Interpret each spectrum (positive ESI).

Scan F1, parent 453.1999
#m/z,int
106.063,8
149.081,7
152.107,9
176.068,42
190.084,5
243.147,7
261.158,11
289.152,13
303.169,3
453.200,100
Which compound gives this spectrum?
Ion formula probably C23H30N2NaO6+. This ion alone may not settle the call. Retention 225 s.
Peak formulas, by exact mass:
  m/z 106.063 C5H9NNa+
  m/z 149.081 C6H13O4+
  m/z 152.107 C9H14NO+
  m/z 176.068 C8H11NNaO2+
  m/z 190.084 C9H13NNaO2+
  m/z 243.147 C13H20N2NaO+
  m/z 261.158 C13H22N2NaO2+
  m/z 303.169 C15H24N2NaO3+
  m/z 453.200 C23H30N2NaO6+ precursor

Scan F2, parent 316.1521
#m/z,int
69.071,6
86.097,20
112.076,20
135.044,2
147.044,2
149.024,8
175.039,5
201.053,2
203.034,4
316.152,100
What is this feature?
C16H23NNaO4+; most likely C16H23NO4 as [M+Na]+. No structure assigned. Class: Benzodioxoles. This ion alone may not settle the call. Retention 226 s.
Peak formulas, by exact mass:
  m/z 69.071 C5H9+
  m/z 86.097 C5H12N+
  m/z 112.076 C6H10NO+
  m/z 135.044 C8H7O2+
  m/z 147.044 C9H7O2+
  m/z 149.024 C8H5O3+
  m/z 175.039 C10H7O3+
  m/z 201.053 C10H10NaO3+
  m/z 316.152 C16H23NNaO4+ precursor

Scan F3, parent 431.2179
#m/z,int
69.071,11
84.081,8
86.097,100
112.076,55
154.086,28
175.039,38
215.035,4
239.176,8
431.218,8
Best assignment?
Ion formula probably C23H31N2O6+. Retention 227 s.
Peak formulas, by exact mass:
  m/z 69.071 C5H9+
  m/z 84.081 C5H10N+
  m/z 86.097 C5H12N+
  m/z 112.076 C6H10NO+
  m/z 154.086 C8H12NO2+
  m/z 175.039 C10H7O3+
  m/z 215.035 C12H7O4+
  m/z 239.176 C13H23N2O2+
  m/z 431.218 C23H31N2O6+ precursor

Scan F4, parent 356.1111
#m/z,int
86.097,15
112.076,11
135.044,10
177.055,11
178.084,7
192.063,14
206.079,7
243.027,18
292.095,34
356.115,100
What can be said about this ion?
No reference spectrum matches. Ranked ion formulas (unconfirmed): C12H23NO9P+ (93% of fragment height); C17H19NNaO6+ (93% of fragment height). If right, neutral C12H22NO9P, [M+H]+. Under C12H23NO9P+: assigned ions: 292.095 C11H19NO6P+, 243.027 C6H12O8P+, 177.055 C10H9O3+, 135.044 C8H7O2+, 112.076 C6H10NO+, 86.097 C5H12N+. Neutral losses: CH2O2 + H2O to 292.095. Retention 227 s.

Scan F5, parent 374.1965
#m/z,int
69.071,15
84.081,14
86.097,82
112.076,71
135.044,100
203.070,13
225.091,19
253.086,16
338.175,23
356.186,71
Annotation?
[M+H]+ of C21H27NO5; best candidate, uncertain: O=C(C=CC=CCCC(O)C(O)c1ccc2c(c1)OCO2)N1CCCCC1. Class: Benzodioxoles. Retention 228 s.
Peak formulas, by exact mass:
  m/z 69.071 C5H9+
  m/z 84.081 C5H10N+
  m/z 86.097 C5H12N+
  m/z 112.076 C6H10NO+
  m/z 135.044 C8H7O2+
  m/z 225.091 C15H13O2+
  m/z 338.175 C21H24NO3+
  m/z 356.186 C21H26NO4+
Structure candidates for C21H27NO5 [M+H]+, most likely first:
  O=C(C=CC=CCCC(O)C(O)c1ccc2c(c1)OCO2)N1CCCCC1 52%
  other 48%

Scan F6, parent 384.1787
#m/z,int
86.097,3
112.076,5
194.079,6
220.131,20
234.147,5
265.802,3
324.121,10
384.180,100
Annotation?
C20H27NNaO5+; most likely C20H27NO5 as [M+Na]+. No structure assigned. Retention 228 s.
Peak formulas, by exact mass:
  m/z 86.097 C5H12N+
  m/z 112.076 C6H10NO+
  m/z 194.079 C8H13NNaO3+
  m/z 220.131 C11H19NNaO2+
  m/z 234.147 C12H21NNaO2+
  m/z 324.121 C17H19NNaO4+
  m/z 384.180 C20H27NNaO5+ precursor
Structure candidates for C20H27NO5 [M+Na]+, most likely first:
  Carbocromen, CCOC(=O)COc1ccc2c(C)c(CCN(CC)CC)c(=O)oc2c1 15%
  other 85%

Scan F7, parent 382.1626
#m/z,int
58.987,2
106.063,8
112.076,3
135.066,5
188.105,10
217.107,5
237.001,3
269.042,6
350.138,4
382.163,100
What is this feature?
Ion formula probably C20H25NNaO5+. Retention 228 s.
Peak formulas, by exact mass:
  m/z 106.063 C5H9NNa+
  m/z 112.076 C6H10NO+
  m/z 135.066 C5H11O4+
  m/z 188.105 C10H15NNaO+
  m/z 217.107 C10H17O5+
  m/z 269.042 C13H10NaO5+
  m/z 350.138 C19H21NNaO4+
  m/z 382.163 C20H25NNaO5+ precursor

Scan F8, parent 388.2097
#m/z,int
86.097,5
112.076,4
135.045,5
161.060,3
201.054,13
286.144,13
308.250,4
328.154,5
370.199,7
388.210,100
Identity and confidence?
Ion formula probably C20H31NNaO5+. Retention 229 s.
Peak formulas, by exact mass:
  m/z 86.097 C5H12N+
  m/z 112.076 C6H10NO+
  m/z 135.045 C8H7O2+
  m/z 161.060 C10H9O2+
  m/z 201.054 C12H9O3+
  m/z 286.144 C17H20NO3+
  m/z 328.154 C17H23NNaO4+
  m/z 370.199 C20H29NNaO4+
  m/z 388.210 C20H31NNaO5+ precursor

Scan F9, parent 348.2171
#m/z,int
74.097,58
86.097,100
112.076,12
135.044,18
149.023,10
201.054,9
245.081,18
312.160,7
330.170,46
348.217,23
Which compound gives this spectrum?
Ion formula probably C20H30NO4+. Retention 231 s.
Peak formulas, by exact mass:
  m/z 74.097 C4H12N+
  m/z 86.097 C5H12N+
  m/z 112.076 C6H10NO+
  m/z 135.044 C8H7O2+
  m/z 149.023 C8H5O3+
  m/z 348.217 C20H30NO4+ precursor

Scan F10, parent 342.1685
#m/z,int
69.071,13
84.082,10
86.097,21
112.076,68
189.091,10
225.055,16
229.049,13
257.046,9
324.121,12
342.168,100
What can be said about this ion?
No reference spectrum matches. Ranked ion formulas (unconfirmed): C13H29NO7P+ (62% of fragment height). Small ions: 112.076 C6H10NO+, 86.097 C5H12N+, 84.082 C5H10N+, 69.071 C5H9+. Often a marker: 86.097 (leucine or isoleucine immonium); isomers are possible. Retention 231 s.

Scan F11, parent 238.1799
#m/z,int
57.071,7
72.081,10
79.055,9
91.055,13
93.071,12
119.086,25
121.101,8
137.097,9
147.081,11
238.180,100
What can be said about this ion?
C14H24NO2+; most likely C14H23NO2 as [M+H]+. No structure assigned. Retention 231 s.
Peak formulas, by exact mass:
  m/z 57.071 C4H9+
  m/z 72.081 C4H10N+
  m/z 79.055 C6H7+
  m/z 91.055 C7H7+
  m/z 93.071 C7H9+
  m/z 119.086 C9H11+
  m/z 121.101 C9H13+
  m/z 137.097 C9H13O+
  m/z 238.180 C14H24NO2+ precursor

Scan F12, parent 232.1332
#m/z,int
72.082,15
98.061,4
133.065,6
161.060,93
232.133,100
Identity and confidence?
[M+H]+ of C14H17NO2; best candidate, uncertain: Piperlotine A, COc1ccc(C=CC(=O)N2CCCC2)cc1. Class: Cinnamic acids and derivatives. Retention 233 s.
Peak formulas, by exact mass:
  m/z 72.082 C4H10N+
  m/z 98.061 C5H8NO+
  m/z 133.065 C9H9O+
  m/z 161.060 C10H9O2+
  m/z 232.133 C14H18NO2+ precursor
Structure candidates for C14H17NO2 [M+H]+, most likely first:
  Piperlotine A, COc1ccc(C=CC(=O)N2CCCC2)cc1 60%
  Pyrrolidine, 1-(m-methoxycinnamoyl)-, COc1cccc(C=CC(=O)N2CCCC2)c1 29%
  other 11%

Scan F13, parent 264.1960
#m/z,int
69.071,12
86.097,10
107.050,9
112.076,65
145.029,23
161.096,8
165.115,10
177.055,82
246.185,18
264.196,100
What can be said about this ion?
Composition C16H26NO2+; not identified further. Retention 233 s.
Peak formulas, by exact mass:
  m/z 69.071 C5H9+
  m/z 86.097 C5H12N+
  m/z 107.050 C7H7O+
  m/z 112.076 C6H10NO+
  m/z 161.096 C11H13O+
  m/z 165.115 C10H15NO+•
  m/z 246.185 C16H24NO+
  m/z 264.196 C16H26NO2+ precursor
Structure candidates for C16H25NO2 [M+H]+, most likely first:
  (3-hydroxy-1-adamantyl)-piperidin-1-ylmethanone, O=C(N1CCCCC1)C12CC3CC(CC(O)(C3)C1)C2 10%
  CC12COC3(C(=O)N4CCCCC4)CC1CCC32C 7%
  other 83%

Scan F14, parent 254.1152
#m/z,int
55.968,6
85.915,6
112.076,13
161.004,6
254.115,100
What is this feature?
Composition C14H17NNaO2+; not identified further. This ion alone may not settle the call. Retention 234 s.

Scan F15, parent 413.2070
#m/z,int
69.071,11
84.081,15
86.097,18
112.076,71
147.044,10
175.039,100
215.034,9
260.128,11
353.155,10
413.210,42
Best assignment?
Ion formula probably C23H29N2O5+. Retention 234 s.
Peak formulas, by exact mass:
  m/z 69.071 C5H9+
  m/z 84.081 C5H10N+
  m/z 86.097 C5H12N+
  m/z 112.076 C6H10NO+
  m/z 147.044 C9H7O2+
  m/z 175.039 C10H7O3+
  m/z 215.034 C12H7O4+
  m/z 260.128 C15H18NO3+
  m/z 413.210 C23H29N2O5+ precursor

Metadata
Source given for the study: Homo sapiens
Mass spectrometer: Q Exactive
Study design: Pilot study of an anti-inflammatory diet in patients with active rheumatoid arthritis. Plasma and fecal samples were collected from each patient at three time points (T1, T2, T3) during the diet. Food items and blanks were also run.
Extract: methanol-water (1:1)
Method: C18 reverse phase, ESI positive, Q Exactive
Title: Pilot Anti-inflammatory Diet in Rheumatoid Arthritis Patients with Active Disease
Tags: rheumatoid arthritis, diet
Repository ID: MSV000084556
